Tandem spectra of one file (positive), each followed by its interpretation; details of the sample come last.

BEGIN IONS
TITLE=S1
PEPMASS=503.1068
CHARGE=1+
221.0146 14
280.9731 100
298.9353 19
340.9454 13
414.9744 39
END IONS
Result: Likely inorganic or metal-containing ion. Elutes at 11.1 min.

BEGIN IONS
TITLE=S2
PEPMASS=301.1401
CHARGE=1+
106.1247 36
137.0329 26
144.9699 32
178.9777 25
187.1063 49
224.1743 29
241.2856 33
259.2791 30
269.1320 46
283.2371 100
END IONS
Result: Tentative composition C16H22NaO4+. A better scan would help confirm this. Elutes at 11.1 min.

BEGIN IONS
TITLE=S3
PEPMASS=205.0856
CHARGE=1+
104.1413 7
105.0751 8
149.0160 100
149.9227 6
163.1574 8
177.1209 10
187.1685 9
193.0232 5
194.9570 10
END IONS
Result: Tentative composition C12H13O3+. A better scan would help confirm this. Some main peaks are unassigned, so the spectrum may be mixed. Elutes at 11.1 min.

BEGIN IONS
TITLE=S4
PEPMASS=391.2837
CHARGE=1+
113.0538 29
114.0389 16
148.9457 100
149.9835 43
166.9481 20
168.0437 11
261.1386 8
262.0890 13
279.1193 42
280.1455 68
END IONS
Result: Tentative composition C24H39O4+. A better scan would help confirm this. Some main peaks are unassigned, so the spectrum may be mixed. Elutes at 11.2 min.

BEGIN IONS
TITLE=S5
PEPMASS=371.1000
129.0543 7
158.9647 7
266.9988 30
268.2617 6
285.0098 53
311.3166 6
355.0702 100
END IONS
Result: Likely siloxane background ion. A better scan would help confirm this. Elutes at 11.2 min.

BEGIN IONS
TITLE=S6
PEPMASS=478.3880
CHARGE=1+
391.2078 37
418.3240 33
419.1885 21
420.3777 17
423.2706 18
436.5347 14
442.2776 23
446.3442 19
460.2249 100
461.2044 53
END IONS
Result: Tentative composition C29H52NO4+. A better scan would help confirm this. Some main peaks are unassigned, so the spectrum may be mixed. Elutes at 11.3 min.

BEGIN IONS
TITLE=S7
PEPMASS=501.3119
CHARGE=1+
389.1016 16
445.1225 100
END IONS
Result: Tentative composition C30H46O4P+. A better scan would help confirm this. Some main peaks are unassigned, so the spectrum may be mixed. Elutes at 11.4 min.

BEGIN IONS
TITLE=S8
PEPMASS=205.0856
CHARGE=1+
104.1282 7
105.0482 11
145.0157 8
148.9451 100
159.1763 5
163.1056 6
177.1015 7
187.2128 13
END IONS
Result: Tentative composition C12H13O3+. A better scan would help confirm this. Some main peaks are unassigned, so the spectrum may be mixed. Elutes at 11.5 min.

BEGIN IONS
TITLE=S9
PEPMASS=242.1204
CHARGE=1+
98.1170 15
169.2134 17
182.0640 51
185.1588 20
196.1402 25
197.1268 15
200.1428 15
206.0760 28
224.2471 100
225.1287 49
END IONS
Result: Tentative composition C12H20NO2S+. A better scan would help confirm this. Some main peaks are unassigned, so the spectrum may be mixed. Elutes at 11.6 min.

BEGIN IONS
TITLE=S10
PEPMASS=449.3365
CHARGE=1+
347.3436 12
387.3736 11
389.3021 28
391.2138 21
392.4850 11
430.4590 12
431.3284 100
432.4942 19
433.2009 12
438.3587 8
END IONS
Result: C26H45N2O4+; most likely C26H44N2O4 as [M+H]+. No structure assigned. Elutes at 11.7 min.

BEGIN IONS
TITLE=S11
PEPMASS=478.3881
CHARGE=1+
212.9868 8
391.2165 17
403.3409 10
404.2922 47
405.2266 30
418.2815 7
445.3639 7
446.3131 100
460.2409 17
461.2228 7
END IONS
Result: Tentative composition C29H52NO4+. Some main peaks are unassigned, so the spectrum may be mixed. Elutes at 11.7 min.

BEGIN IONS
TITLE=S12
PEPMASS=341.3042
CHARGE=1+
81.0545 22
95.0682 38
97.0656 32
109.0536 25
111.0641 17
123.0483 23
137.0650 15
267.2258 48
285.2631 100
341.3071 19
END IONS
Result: Ion formula C21H41O3+; adduct and structure open. A better scan would help confirm this. Some main peaks are unassigned, so the spectrum may be mixed. Elutes at 11.7 min.

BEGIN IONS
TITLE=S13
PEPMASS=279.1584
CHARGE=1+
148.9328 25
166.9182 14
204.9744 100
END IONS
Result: Tentative composition C16H23O4+. Some main peaks are unassigned, so the spectrum may be mixed. Elutes at 11.7 min.

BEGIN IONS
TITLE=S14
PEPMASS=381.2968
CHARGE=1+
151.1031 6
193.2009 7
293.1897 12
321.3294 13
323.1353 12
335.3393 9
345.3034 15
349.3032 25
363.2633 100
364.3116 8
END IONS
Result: Tentative composition C21H42NaO4+. A better scan would help confirm this. Some main peaks are unassigned, so the spectrum may be mixed. Elutes at 11.8 min.

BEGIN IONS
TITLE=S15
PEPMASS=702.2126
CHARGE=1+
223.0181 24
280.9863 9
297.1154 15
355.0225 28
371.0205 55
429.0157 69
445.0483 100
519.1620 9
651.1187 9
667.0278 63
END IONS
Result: Likely siloxane background ion. A better scan would help confirm this. Elutes at 11.9 min.

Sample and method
Acquired on: LTQ Velos ETD
Method: LC-MS/MS lipidomics positive mode
Run type: pooled QC
Dataset: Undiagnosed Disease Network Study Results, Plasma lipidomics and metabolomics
